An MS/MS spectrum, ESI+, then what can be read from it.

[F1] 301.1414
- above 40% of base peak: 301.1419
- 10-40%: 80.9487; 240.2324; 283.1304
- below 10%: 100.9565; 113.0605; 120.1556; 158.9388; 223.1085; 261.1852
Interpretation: Composition C16H22NaO4+; not identified further. This ion alone may not settle the call. RT = 1446 s

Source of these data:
Species: Cyrtopodium glutiniferum
Mass spectrometer: Q Exactive Plus
Preparation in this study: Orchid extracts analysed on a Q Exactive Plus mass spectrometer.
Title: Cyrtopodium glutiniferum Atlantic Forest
